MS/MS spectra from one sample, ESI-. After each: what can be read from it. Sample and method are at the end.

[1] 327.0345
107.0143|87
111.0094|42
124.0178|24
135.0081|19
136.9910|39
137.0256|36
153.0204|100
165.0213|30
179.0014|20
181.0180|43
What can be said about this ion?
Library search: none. Candidate ion formulas, none certain: C13H10F2N2O4P-, score 0.50. Fragments with one fitting formula: 111.0094 C5H3O3-.

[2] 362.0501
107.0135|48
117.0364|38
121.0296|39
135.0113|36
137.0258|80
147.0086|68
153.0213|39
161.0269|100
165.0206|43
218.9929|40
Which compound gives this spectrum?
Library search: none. No formula scored well.

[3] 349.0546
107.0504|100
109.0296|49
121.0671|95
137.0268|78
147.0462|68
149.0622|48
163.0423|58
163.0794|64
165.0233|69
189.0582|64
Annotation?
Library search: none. No formula scored well. Fragments with one fitting formula: 109.0296 C6H5O2-, 107.0504 C7H7O-.

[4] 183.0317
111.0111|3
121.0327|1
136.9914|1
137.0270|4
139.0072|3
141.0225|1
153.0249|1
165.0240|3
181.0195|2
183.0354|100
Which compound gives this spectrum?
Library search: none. No formula scored well. Mass differences fit CH2O2 to 137.0270.

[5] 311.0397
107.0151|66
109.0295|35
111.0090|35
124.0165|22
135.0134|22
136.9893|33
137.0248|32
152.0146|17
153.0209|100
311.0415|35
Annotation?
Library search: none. No formula scored well. Fragments with one fitting formula: 111.0090 C5H3O3-.

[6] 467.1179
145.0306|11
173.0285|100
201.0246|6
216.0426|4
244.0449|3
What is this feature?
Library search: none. No formula scored well.

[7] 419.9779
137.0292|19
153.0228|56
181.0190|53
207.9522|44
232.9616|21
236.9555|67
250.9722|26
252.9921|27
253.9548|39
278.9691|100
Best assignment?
Likely inorganic or metal-containing ion.

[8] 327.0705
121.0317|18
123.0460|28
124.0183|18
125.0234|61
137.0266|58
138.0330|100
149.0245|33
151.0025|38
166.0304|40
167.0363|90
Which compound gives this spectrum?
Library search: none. No formula scored well. Fragments with one fitting formula: 123.0460 C7H7O2-.
